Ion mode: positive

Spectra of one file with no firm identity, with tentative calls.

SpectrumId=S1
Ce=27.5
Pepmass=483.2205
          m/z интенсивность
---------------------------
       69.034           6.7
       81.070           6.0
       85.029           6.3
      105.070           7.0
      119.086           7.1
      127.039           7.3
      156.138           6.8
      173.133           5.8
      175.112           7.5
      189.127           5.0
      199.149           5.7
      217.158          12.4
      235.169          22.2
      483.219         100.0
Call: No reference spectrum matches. No confident formula. Fragments with one fitting formula: 173.133 C13H17+, 156.138 C9H18NO+, 127.039 C6H7O3+, 119.086 C9H11+, 105.070 C8H9+, 85.029 C4H5O2+, 81.070 C6H9+, 69.034 C4H5O+.

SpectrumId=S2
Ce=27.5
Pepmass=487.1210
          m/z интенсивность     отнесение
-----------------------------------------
       61.029           0.8     C2H5O2+
       72.082           0.9
       81.034           0.8      C5H5O+
       85.029           2.6     C4H5O2+
       91.056           0.9
      109.029           1.1     C6H5O2+
      121.029           5.3     C7H5O2+
      163.061           1.0    C6H11O5+
      205.046           4.4  C9H10NaO4+
      263.053           1.4 C11H12NaO6+
      305.063           6.9 C13H14NaO7+ loss of C9H10O4
      323.073           8.1 C13H16NaO8+ loss of C9H8O3
      335.094           5.7
      487.120         100.0 C22H24NaO11+ (precursor)
Call: Likely formula C22H24O11 ([M+Na]+, ion C22H24NaO11+). (p = 0.72)

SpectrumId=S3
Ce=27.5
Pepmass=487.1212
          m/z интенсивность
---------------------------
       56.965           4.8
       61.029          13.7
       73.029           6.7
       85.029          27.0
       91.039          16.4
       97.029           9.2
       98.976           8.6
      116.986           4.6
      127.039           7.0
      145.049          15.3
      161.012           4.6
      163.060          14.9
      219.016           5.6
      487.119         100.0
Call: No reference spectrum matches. No confident formula. Fragments with one fitting formula: 127.039 C6H7O3+, 97.029 C5H5O2+, 91.039 C3H7O3+, 85.029 C4H5O2+, 73.029 C3H5O2+.

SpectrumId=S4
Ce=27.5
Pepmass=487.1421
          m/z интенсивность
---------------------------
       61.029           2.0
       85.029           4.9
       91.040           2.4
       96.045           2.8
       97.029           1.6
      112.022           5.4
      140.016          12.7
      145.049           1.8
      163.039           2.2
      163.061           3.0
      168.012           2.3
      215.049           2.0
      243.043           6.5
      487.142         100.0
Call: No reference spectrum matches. No confident formula. Fragments with one fitting formula: 163.061 C6H11O5+, 145.049 C6H9O4+, 91.040 C3H7O3+, 85.029 C4H5O2+. Possible markers: 163.061 (hexose oxonium).

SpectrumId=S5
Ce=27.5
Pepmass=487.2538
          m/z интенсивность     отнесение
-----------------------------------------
       69.034          37.3      C4H5O+
       69.071          46.8       C5H9+
       81.070          36.5       C6H9+
       85.029          45.1     C4H5O2+
       93.070          36.9       C7H9+
      107.086          39.8      C8H11+
      135.044          35.1     C8H7O2+
      135.117          38.2     C10H15+
      163.039          80.9     C9H7O3+
      213.007          38.4
      221.190          60.0    C15H25O+
      237.007         100.0
      255.017          42.3
      357.028          42.3
Call: Ion formula probably C24H39O10+. (p = 0.65)

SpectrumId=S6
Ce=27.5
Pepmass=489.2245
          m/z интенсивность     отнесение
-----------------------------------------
       79.055           7.2       C6H7+
       81.071           5.0       C6H9+
       91.055           4.9       C7H7+
       93.071           6.6       C7H9+
      105.070           6.1       C8H9+
      119.086           4.6      C9H11+
      149.023          17.8     C8H5O3+
      193.049          14.2    C10H9O4+
      239.068          72.2 C13H12NaO3+
      289.119          70.1 C18H18NaO2+
      328.187           5.2
      385.093           9.0
      473.143          23.5
      489.224         100.0 C28H34NaO6+ (precursor)
Call: Likely formula C28H34O6 ([M+Na]+, ion C28H34NaO6+). (p = 0.79)

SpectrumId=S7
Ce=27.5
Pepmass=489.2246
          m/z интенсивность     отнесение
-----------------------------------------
      119.086           5.1      C9H11+
      239.068          64.1 C13H12NaO3+
      239.090           3.9
      289.120          75.5 C18H18NaO2+
      290.122           3.3
      489.225         100.0 C28H34NaO6+ (precursor)
Call: Likely formula C28H34O6 ([M+Na]+, ion C28H34NaO6+). (p = 0.82)

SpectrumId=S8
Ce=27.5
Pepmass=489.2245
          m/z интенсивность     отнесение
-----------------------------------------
       91.055           5.2       C7H7+
      105.070           7.0       C8H9+
      107.086           4.0      C8H11+
      119.086           4.0      C9H11+
      239.068          39.7 C13H12NaO3+
      289.120         100.0 C18H18NaO2+
      489.224          52.8 C28H34NaO6+ (precursor)
Call: Likely formula C28H34O6 ([M+Na]+, ion C28H34NaO6+). (p = 0.83)

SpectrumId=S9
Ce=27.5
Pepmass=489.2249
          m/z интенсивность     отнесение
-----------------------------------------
       91.055           2.7       C7H7+
      239.068          48.9 C13H12NaO3+
      240.071           2.5
      289.119          30.2 C18H18NaO2+
      389.172           2.5 C23H26NaO4+ loss of C5H8O2
      474.866           2.1
      489.225         100.0 C28H34NaO6+ (precursor)
Call: Likely formula C28H34O6 ([M+Na]+, ion C28H34NaO6+). (p = 0.83)

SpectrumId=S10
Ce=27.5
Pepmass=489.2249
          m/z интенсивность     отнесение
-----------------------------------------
      239.068         100.0 C13H12NaO3+
      289.120          47.7 C18H18NaO2+
      489.224          68.4 C28H34NaO6+ (precursor)
Call: Likely formula C28H34O6 ([M+Na]+, ion C28H34NaO6+). (p = 0.83)

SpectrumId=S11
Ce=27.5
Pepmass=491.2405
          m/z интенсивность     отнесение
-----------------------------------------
      105.070           3.2       C8H9+
      119.086           3.3      C9H11+
      241.084          30.5 C13H14NaO3+
      255.063           5.2 C13H12NaO4+
      289.120          73.1 C18H18NaO2+
      290.122           3.6
      491.239         100.0 C28H36NaO6+ (precursor)
Call: Likely formula C28H36O6 ([M+Na]+, ion C28H36NaO6+). (p = 0.72)

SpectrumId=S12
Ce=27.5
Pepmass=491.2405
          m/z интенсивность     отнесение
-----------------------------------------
       93.070           4.3       C7H9+
      105.070           6.9       C8H9+
      119.086           4.4      C9H11+
      159.117          21.4     C12H15+
      257.078         100.0 C13H14NaO4+
      258.082           4.1
      273.125          84.8  C18H18NaO+
      274.129           4.6
      491.240          79.6 C28H36NaO6+ (precursor)
Call: Ion formula probably C28H36NaO6+. (p = 0.81)

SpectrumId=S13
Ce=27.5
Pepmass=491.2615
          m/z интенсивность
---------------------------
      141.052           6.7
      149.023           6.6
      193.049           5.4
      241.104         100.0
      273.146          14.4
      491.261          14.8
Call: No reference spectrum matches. No confident formula.

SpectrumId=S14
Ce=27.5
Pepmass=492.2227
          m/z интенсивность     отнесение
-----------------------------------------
       85.029           4.7     C4H5O2+
       91.055           6.1       C7H7+
      105.070           5.3       C8H9+
      117.070          15.8       C9H9+
      131.086           7.1     C10H11+
      165.070           4.6      C13H9+
      167.085           8.9     C13H11+
      179.085          14.3     C14H11+
      180.093           4.3
      181.101          11.0     C14H13+
      194.109          14.3    C15H14+•
      209.132         100.0     C16H17+
      289.140           5.1
      290.144           7.0
Call: Ion formula probably C25H34NO9+. (p = 0.62)

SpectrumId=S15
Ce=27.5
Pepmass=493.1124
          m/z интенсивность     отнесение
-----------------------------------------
       89.039           6.1       C7H5+
      117.034           4.0      C8H5O+
      123.044          98.6     C7H7O2+
      134.036           6.2
      135.044          26.8     C8H7O2+
      147.044           4.3     C9H7O2+
      163.039         100.0     C9H7O3+
      191.034          29.1    C10H7O4+
      271.060           4.0   C15H11O5+
      285.075          74.5   C16H13O5+
      313.070          14.4 C17H13O6+ loss of C9H8O4
      331.081           6.0 C17H15O7+ loss of C9H6O3
      493.112          68.8 C26H21O10+ (precursor)
Call: Ion formula probably C26H21O10+. (p = 0.82).
Chance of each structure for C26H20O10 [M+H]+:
Salvianolic acid C, O=C(C=Cc1ccc(O)c2oc(-c3ccc(O)c(O)c3)cc12)OC(Cc1ccc(O)c(O)c1)C(=O)O, p=0.05
O=C(O)C=Cc1ccc(OC2Oc3ccc(C=CC(=O)O)cc3OC2c2ccc(O)c(O)c2)c(O)c1, p=0.04
O=C(C=Cc1ccc2c(c1)OC(c1ccc(O)c(O)c1)C(C(=O)O)O2)OC=Cc1ccc(O)c(O)c1, p=0.04
O=C(C=Cc1ccc2c(c1)OC(C(=O)O)C(c1ccc(O)c(O)c1)O2)OC=Cc1ccc(O)c(O)c1, p=0.03
O=C(O)C=Cc1ccc2c(c1)OC(c1ccc(O)c(O)c1)C(c1cc(O)c(O)cc1C=CC(=O)O)O2, p=0.03
other, p=0.81

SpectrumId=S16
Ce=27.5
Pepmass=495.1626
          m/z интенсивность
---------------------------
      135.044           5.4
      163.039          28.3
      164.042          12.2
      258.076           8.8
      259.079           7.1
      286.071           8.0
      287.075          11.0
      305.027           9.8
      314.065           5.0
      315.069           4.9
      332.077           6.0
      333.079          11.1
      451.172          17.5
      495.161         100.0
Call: Likely calcium adduct ion: CaC18H33NO12+. (p = 0.56)

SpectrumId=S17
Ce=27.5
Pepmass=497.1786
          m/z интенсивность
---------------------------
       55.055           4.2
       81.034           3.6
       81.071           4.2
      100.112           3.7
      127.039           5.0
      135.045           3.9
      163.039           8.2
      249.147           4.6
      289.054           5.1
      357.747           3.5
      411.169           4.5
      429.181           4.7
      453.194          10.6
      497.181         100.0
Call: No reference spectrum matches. No confident formula. Fragments with one fitting formula: 127.039 C6H7O3+, 100.112 C6H14N+, 81.034 C5H5O+.

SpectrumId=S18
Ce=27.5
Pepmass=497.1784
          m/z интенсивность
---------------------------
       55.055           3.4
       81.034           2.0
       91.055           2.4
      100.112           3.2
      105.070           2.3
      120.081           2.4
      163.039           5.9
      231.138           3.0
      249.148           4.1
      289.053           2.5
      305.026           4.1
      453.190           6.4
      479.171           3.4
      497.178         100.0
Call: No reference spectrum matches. No confident formula. Precursor loses CO2 to 453.190. Fragments with one fitting formula: 120.081 C8H10N+, 105.070 C8H9+, 100.112 C6H14N+, 91.055 C7H7+, 81.034 C5H5O+. Possible markers: 120.081 (phenylalanine immonium), 91.055 (benzyl or tropylium).

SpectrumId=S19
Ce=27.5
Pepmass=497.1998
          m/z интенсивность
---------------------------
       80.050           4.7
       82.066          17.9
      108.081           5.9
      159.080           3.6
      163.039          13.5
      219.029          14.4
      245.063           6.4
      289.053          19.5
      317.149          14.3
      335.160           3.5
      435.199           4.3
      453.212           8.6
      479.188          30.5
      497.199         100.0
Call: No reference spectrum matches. No confident formula. Fragments with one fitting formula: 159.080 C11H11O+, 108.081 C7H10N+, 82.066 C5H8N+.

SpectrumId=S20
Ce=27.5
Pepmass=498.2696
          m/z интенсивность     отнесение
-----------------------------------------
       83.050          56.9      C5H7O+
       91.055          77.8       C7H7+
       95.050          88.5      C6H7O+
      117.070          57.4       C9H9+
      119.049          32.2      C8H7O+
      119.086          37.6      C9H11+
      131.086          72.8     C10H11+
      143.085          38.6     C11H11+
      159.080          40.0    C11H11O+
      187.075         100.0   C12H11O2+
      205.086          47.7   C12H13O3+
      217.123          36.8   C14H17O2+
      245.117          35.3   C15H17O3+
      263.128          43.2   C15H19O4+
Call: Ion formula probably C25H40NO9+. (p = 0.83)

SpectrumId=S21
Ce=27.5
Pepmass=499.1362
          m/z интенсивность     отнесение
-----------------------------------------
       81.045          13.0     C4H5N2+
       89.039          11.7       C7H5+
      111.055          13.1    C5H7N2O+
      117.034          14.6      C8H5O+
      135.044          26.7     C8H7O2+
      145.028          17.8     C9H5O2+
      163.039         100.0     C9H7O3+
      203.081          30.5 C11H11N2O2+
      213.066          17.0  C12H9N2O2+
      231.076          33.6 C12H11N2O3+
      259.071          22.1 C13H11N2O4+
      277.082          26.7 C13H13N2O5+
      305.076          34.9 C14H13N2O6+ loss of C10H10O4
      337.102          57.6 C15H17N2O7+ loss of C9H6O3
Call: Likely formula C24H22N2O10 ([M+H]+, ion C24H23N2O10+). (p = 0.87)

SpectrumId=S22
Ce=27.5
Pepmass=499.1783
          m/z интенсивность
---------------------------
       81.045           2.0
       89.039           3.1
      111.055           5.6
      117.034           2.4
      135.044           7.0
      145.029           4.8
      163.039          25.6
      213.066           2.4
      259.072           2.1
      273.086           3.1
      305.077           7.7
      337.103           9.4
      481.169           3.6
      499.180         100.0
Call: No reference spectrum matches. Tentative formulas, best first: C19H27N6O10+ (86% of fragment height). Precursor loses H2O to 481.169. Fragments with one fitting formula: 111.055 C5H7N2O+, 89.039 C7H5+.

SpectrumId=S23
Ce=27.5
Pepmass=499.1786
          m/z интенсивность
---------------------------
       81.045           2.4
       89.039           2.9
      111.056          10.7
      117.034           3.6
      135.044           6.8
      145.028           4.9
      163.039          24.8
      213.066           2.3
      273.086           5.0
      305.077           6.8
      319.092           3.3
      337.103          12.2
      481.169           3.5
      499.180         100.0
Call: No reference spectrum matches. Tentative formulas, best first: C19H27N6O10+ (100% of fragment height). Precursor loses H2O to 481.169. Fragments with one fitting formula: 111.056 C5H7N2O+, 89.039 C7H5+, 81.045 C4H5N2+.

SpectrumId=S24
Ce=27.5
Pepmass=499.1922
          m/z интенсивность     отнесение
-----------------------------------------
       92.050           4.8      C6H6N+
      111.055           9.2    C5H7N2O+
      126.092          11.0    C7H12NO+
      152.071          29.4   C8H10NO2+
      163.039           7.2     C9H7O3+
      166.050          51.2    C8H8NO3+
      176.034           8.0    C9H6NO3+
      182.045          10.0    C8H8NO4+
      194.044           6.8    C9H8NO4+
      255.113           5.4 C15H15N2O2+
      271.108          11.8 C15H15N2O3+
      283.108          41.8
      301.118          40.2 C16H17N2O4+ loss of C6H14O7
      319.129         100.0 C16H19N2O5+ loss of C6H12O6
Call: Likely formula C22H30N2O11 ([M+H]+, ion C22H31N2O11+). (p = 0.83)

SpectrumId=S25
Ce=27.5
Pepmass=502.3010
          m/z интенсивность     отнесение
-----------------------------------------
       91.055          55.5       C7H7+
       93.071          33.1       C7H9+
      105.070          84.5       C8H9+
      117.070          35.4       C9H9+
      119.086          39.6      C9H11+
      129.070          36.7      C10H9+
      131.086          63.1     C10H11+
      143.085          64.9     C11H11+
      145.101         100.0     C11H13+
      173.096          71.4    C12H13O+
      185.132          33.3     C14H17+
      201.164          32.0     C15H21+
      213.127          41.2    C15H17O+
      231.138          79.2   C15H19O2+
Call: Likely formula C25H40O9 ([M+NH4]+, ion C25H44NO9+). (p = 0.85)

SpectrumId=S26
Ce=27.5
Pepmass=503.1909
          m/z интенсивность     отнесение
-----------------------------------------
      135.044          30.0     C8H7O2+
      137.060         100.0     C8H9O2+
      163.039          54.4     C9H7O3+
      165.070          24.6      C13H9+
      175.075          31.2   C11H11O2+
      181.050          23.3     C9H9O4+
      221.059          49.7    C15H9O2+
      225.054          16.3    C14H9O3+
      249.054          56.6    C16H9O3+
      267.065          16.9   C16H11O4+
      277.050          52.0
      295.060          95.9   C17H11O5+
      323.055          53.5
      323.127          17.5
Call: Ion formula probably C26H31O10+. (p = 0.63)

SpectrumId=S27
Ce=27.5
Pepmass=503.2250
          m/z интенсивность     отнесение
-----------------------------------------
      223.094         100.0 C10H16NaO4+
      303.120          12.5 C15H20NaO5+
Call: Ion formula probably C25H36NaO9+. (p = 0.79)

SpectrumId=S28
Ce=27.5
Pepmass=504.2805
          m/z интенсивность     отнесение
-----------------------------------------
       67.055          30.4       C5H7+
       69.034          50.7      C4H5O+
       81.070          55.3       C6H9+
       85.029         100.0     C4H5O2+
       87.008          65.1     C3H3O3+
       95.086          44.7      C7H11+
       97.029          31.9     C5H5O2+
      105.018          63.9     C3H5O4+
      119.086          68.1      C9H11+
      127.039          92.5     C6H7O3+
      145.050          40.9     C6H9O4+
      203.179          72.8     C15H23+
      296.092          68.0
      324.086          49.0
Call: Ion formula probably C24H42NO10+. (p = 0.87)

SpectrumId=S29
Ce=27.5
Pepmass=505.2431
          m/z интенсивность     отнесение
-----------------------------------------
       91.055           6.0       C7H7+
      107.049           9.4      C7H7O+
      136.052           9.8
      148.052           9.6
      151.075         100.0    C9H11O2+
      165.091           9.2   C10H13O2+
      166.062          17.3   C9H10O3+•
      177.091           8.2   C11H13O2+
      181.086          69.9   C10H13O3+
      203.106           9.7   C13H15O2+
      217.122           7.9   C14H17O2+
      247.133           7.6   C15H19O3+
      370.177          19.7  C22H26O5+•
      385.200          18.2 C23H29O5+ loss of C4H8O4
Call: Tentatively COc1ccc(CC(COC(C)=O)C(COC(C)=O)Cc2cc(OC)c(OC)c(OC)c2)cc1OC (C27H36O9, [M+H]+). (p = 0.60).
Chance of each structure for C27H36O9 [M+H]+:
COc1ccc(CC(COC(C)=O)C(COC(C)=O)Cc2cc(OC)c(OC)c(OC)c2)cc1OC, p=0.60
other, p=0.40
